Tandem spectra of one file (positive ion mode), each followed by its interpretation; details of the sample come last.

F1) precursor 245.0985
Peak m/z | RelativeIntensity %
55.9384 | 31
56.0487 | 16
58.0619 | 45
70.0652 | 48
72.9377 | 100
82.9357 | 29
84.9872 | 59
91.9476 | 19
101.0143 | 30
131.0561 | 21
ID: Small ions: 70.0652 C4H8N+, 56.0487 C3H6N+. Observed at 0.5 min.

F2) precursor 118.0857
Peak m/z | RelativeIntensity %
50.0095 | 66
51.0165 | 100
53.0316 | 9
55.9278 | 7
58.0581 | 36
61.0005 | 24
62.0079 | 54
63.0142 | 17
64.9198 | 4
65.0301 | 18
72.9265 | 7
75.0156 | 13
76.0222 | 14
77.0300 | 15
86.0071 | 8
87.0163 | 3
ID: Composition C5H12NO2+; not identified further. A better scan would help confirm this. Some main peaks are unassigned, so the spectrum may be mixed. Observed at 1.1 min.

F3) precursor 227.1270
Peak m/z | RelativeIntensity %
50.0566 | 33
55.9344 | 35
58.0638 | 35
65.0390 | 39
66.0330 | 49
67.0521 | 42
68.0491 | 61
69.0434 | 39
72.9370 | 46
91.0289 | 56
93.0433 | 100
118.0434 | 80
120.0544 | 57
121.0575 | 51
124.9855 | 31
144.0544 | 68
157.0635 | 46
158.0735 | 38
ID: Small ions: 69.0434 C3H5N2+, 65.0390 C5H5+, 58.0638 C3H8N+. Observed at 0.9 min.

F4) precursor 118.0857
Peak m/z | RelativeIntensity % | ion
57.0566 | 25 | 
58.0643 | 100 | C3H8N+ loss of C2H4O2
59.0654 | 13 | 
ID: Composition C5H12NO2+; not identified further. Observed at 0.2 min.

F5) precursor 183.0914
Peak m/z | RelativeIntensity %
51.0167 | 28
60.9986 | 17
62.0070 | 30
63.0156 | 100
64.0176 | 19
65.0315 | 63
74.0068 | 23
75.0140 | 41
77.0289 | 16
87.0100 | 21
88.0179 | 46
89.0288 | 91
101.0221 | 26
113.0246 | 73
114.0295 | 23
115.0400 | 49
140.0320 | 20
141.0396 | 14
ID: Tentative composition C12H11N2+. A better scan would help confirm this. Some main peaks are unassigned, so the spectrum may be mixed. Observed at 1.1 min.

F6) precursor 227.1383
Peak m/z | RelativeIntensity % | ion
52.0176 | 8 | C3H2N+
53.0123 | 8 | C2HN2+
57.0341 | 14 | C3H5O+
59.0658 | 13 | 
63.0235 | 8 | C5H3+
65.0367 | 12 | 
68.0493 | 100 | C4H6N+
69.0528 | 7 | 
78.0355 | 17 | 
86.0562 | 10 | 
118.0437 | 11 | 
129.0663 | 9 | C5H9N2O2+ loss of C6H10O
145.0573 | 12 | 
156.0561 | 7 | 
157.0645 | 7 | 
159.0682 | 8 | 
170.0674 | 10 | 
209.0778 | 11 | 
ID: Ion C11H19N2O3+, likely [M+H]+ of C11H18N2O3; structure open. Observed at 0.9 min.

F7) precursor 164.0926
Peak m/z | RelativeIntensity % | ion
52.0165 | 21 | C3H2N+
53.0105 | 10 | 
53.0249 | 10 | 
54.0219 | 24 | 
55.0273 | 4 | 
55.9342 | 3 | 
65.0137 | 79 | C3HN2+ loss of C4H9N3
66.0212 | 100 | 
67.0310 | 14 | 
69.0447 | 20 | C3H5N2+ loss of C4H5N3
70.0387 | 5 | 
71.0596 | 9 | C3H7N2+ loss of C4H3N3
77.0135 | 5 | C4HN2+ loss of C3H9N3
79.0317 | 14 | 
81.0393 | 10 | 
93.0297 | 9 | 
94.0392 | 8 | C4H4N3+ loss of C3H6N2
119.0325 | 9 | 
ID: [M+H]+ of C7H9N5, probably 6-dimethylaminopurine, CN(C)c1ncnc2nc[nH]c12. Observed at 0.5 min.
Ranked candidates for C7H9N5 [M+H]+: 0.86 6-dimethylaminopurine, CN(C)c1ncnc2nc[nH]c12; 0.14 other

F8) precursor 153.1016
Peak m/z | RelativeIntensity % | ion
50.0149 | 52 | 
52.0298 | 44 | 
54.0443 | 32 | 
55.0002 | 30 | 
55.0394 | 40 | 
55.9351 | 36 | 
67.0419 | 48 | 
67.9370 | 62 | 
68.0495 | 64 | C4H6N+ loss of C4H7NO
70.0648 | 35 | C4H8N+ loss of C4H5NO
78.0454 | 44 | 
80.0493 | 100 | C5H6N+ loss of C3H7NO
93.0435 | 53 | C5H5N2+ loss of C3H8O
117.8987 | 29 | 
139.9021 | 23 | 
ID: Ion C8H13N2O+, likely [M+H]+ of C8H12N2O; structure open. Observed at 0.6 min.
Ranked candidates for C8H12N2O [M+H]+: 0.08 N-[1-(1H-pyrrol-2-yl)butylidene]hydroxylamine, CCCC(=NO)c1ccc[nH]1; 0.03 CN(C)C=Cc1ccc(N)o1 (in silico); 0.89 other

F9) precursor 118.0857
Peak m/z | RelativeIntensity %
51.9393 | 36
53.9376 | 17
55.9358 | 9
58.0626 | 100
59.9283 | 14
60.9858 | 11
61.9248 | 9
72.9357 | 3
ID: Composition C5H12NO2+; not identified further. A better scan would help confirm this. Some main peaks are unassigned, so the spectrum may be mixed. Observed at 0.4 min.

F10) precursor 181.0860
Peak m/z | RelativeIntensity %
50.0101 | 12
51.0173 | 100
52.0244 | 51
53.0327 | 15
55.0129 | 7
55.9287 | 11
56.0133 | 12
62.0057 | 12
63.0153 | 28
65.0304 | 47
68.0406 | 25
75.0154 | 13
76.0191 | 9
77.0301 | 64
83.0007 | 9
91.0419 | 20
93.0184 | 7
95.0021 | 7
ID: Tentative composition C10H13O3+. Some main peaks are unassigned, so the spectrum may be mixed. Observed at 1.1 min.

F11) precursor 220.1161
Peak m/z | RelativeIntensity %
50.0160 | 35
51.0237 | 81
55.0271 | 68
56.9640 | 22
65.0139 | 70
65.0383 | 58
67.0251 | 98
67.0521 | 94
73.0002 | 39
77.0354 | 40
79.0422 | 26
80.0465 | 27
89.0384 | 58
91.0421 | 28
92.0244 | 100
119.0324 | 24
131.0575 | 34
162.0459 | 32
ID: Small ions: 89.0384 C7H5+, 51.0237 C4H3+. Observed at 0.7 min.

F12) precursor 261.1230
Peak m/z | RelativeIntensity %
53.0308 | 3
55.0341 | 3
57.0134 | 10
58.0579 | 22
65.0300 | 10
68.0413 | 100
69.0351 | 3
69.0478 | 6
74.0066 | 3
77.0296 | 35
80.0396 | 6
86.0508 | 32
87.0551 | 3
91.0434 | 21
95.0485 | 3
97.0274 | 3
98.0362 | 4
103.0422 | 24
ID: Tentative composition C14H17N2O3+. A better scan would help confirm this. Some main peaks are unassigned, so the spectrum may be mixed. Observed at 1.0 min.

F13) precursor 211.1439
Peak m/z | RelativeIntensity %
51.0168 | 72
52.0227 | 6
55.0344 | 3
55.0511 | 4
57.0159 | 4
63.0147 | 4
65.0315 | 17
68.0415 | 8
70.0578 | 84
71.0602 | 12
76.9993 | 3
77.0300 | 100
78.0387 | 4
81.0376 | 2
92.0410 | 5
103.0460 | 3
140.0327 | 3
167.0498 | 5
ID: Tentative composition C11H19N2O2+. A better scan would help confirm this. Some main peaks are unassigned, so the spectrum may be mixed. Observed at 1.1 min.

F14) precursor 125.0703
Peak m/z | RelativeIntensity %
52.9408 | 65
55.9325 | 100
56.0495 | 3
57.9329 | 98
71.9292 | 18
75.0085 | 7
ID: Tentative composition C6H9N2O+. Some main peaks are unassigned, so the spectrum may be mixed. Observed at 0.7 min.

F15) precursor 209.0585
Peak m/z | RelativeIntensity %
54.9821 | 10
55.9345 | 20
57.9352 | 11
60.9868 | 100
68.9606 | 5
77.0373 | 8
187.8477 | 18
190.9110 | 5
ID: Ranked ion formulas (unconfirmed): C6H13N2O4S+, score 0.13. Observed at 0.5 min.

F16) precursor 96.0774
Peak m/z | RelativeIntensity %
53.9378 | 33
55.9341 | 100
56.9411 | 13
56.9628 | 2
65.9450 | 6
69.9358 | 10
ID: Likely inorganic or metal-containing ion. Observed at 0.4 min.

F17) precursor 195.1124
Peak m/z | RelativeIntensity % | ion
55.0171 | 7 | C3H3O+
58.0644 | 12 | C3H8N+
58.9983 | 2 | 
67.0541 | 4 | 
68.0484 | 6 | C4H6N+
69.0570 | 4 | 
70.0651 | 100 | C4H8N+
71.0648 | 6 | 
89.0345 | 8 | C2H5N2O2+
98.0578 | 5 | 
121.0702 | 17 | 
ID: Tentatively O=C1C2CCCN2C(=O)C2CCCN12 or a related isomer (C10H14N2O2, [M+H]+). Observed at 0.9 min.
Ranked candidates for C10H14N2O2 [M+H]+: 0.59 O=C1C2CCCN2C(=O)C2CCCN12; 0.41 other

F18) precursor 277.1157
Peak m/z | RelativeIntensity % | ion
51.0229 | 28 | C4H3+
55.0377 | 12 | 
56.0114 | 12 | C2H2NO+
56.0487 | 31 | C3H6N+
57.0204 | 14 | 
58.0642 | 28 | C3H8N+
65.0373 | 19 | C5H5+
68.0499 | 93 | C4H6N+
72.9357 | 19 | 
77.0385 | 100 | C6H5+
78.0436 | 17 | 
86.0606 | 36 | C4H8NO+
91.0534 | 68 | C7H7+
92.0550 | 19 | 
96.9313 | 24 | 
106.0363 | 13 | 
107.0485 | 83 | C7H7O+
108.0462 | 11 | 
ID: Tentatively cyclo(3-Hydroxy-Pro-Tyr), O=C1NC(Cc2ccc(O)cc2)C(=O)N2CC(O)CC12 or a related isomer (C14H16N2O4, [M+H]+). Likely class: Carboxylic acids and derivatives. Observed at 0.7 min.
Ranked candidates for C14H16N2O4 [M+H]+: 0.60 cyclo(3-Hydroxy-Pro-Tyr), O=C1NC(Cc2ccc(O)cc2)C(=O)N2CC(O)CC12; 0.40 other

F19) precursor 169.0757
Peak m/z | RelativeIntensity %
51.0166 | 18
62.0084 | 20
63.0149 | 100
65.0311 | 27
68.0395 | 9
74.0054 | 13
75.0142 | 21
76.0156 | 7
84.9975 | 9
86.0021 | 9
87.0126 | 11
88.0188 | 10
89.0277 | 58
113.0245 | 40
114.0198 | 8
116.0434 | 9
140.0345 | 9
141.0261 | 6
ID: Composition C11H9N2+; not identified further. A better scan would help confirm this. Some main peaks are unassigned, so the spectrum may be mixed. Observed at 1.0 min.

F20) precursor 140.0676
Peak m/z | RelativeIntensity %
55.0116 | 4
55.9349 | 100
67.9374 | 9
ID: Composition C5H11NNaO2+; not identified further. This ion alone may not settle the call. Some main peaks are unassigned, so the spectrum may be mixed. Observed at 0.4 min.

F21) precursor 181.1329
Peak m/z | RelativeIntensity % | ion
51.0246 | 37 | 
52.9368 | 17 | 
53.0376 | 60 | C4H5+
70.0650 | 100 | C4H8N+
77.0370 | 90 | C6H5+
78.0534 | 3 | 
81.0500 | 31 | 
93.0435 | 65 | C5H5N2+ loss of C5H12O
95.0576 | 26 | 
ID: Ion C10H17N2O+, likely [M+H]+ of C10H16N2O; structure open. Observed at 1.0 min.
Ranked candidates for C10H16N2O [M+H]+: 0.07 3-propyl-5-[(2S)-pyrrolidin-2-yl]-1,2-oxazole, CCCc1cc(C2CCCN2)on1; 0.05 CC(COc1ccccc1)N(C)N (in silico); 0.88 other

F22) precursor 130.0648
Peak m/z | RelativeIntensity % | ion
50.0151 | 17 | 
51.0231 | 100 | C4H3+ loss of C5H5N
52.0262 | 15 | 
52.9117 | 2 | 
55.9376 | 9 | 
56.9653 | 9 | 
57.9853 | 3 | 
62.0153 | 2 | 
63.0239 | 12 | C5H3+ loss of C4H5N
63.9222 | 2 | 
72.9328 | 9 | 
74.0137 | 7 | 
75.0175 | 5 | 
76.0271 | 2 | 
77.0387 | 8 | C6H5+ phenyl
89.0412 | 8 | 
105.0574 | 13 | 
ID: [M+H]+ of C9H7N, probably Quinoline, c1ccc2ncccc2c1. Likely class: Quinolines and derivatives. Observed at 0.8 min.
Ranked candidates for C9H7N [M+H]+: 0.71 Quinoline, c1ccc2ncccc2c1; 0.06 Isoquinoline, c1ccc2cnccc2c1; 0.23 other

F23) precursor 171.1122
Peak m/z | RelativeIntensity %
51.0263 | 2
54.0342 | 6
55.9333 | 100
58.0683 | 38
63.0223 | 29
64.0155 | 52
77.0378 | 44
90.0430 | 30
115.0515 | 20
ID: Tentative composition C8H15N2O2+. A better scan would help confirm this. Some main peaks are unassigned, so the spectrum may be mixed. Observed at 0.9 min.

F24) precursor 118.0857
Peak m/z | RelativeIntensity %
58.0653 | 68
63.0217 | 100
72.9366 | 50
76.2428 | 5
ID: Composition C5H12NO2+; not identified further. Observed at 0.3 min.

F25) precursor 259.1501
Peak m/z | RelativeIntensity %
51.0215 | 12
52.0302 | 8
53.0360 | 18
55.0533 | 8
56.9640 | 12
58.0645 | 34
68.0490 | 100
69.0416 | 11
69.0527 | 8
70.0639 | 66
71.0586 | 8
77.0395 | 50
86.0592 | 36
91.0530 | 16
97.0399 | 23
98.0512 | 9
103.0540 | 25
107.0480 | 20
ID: Ranked ion formulas (unconfirmed): C9H19N6O3+, score 0.10. Small ions: 103.0540 C8H7+, 97.0399 C4H5N2O+, 86.0592 C4H8NO+, 71.0586 C3H7N2+, 70.0639 C4H8N+, 58.0645 C3H8N+, 55.0533 C4H7+. Observed at 0.9 min.

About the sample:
Organism: Antarctic bacteria
MS platform: Agilent QTOF
Study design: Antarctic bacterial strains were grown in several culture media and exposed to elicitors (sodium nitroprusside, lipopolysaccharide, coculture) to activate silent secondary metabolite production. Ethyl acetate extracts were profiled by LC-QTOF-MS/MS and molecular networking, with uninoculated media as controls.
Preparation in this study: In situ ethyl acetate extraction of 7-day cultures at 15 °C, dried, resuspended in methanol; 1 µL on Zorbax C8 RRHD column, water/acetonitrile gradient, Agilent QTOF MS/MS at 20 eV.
Sample metadata: medium: CGA
Project: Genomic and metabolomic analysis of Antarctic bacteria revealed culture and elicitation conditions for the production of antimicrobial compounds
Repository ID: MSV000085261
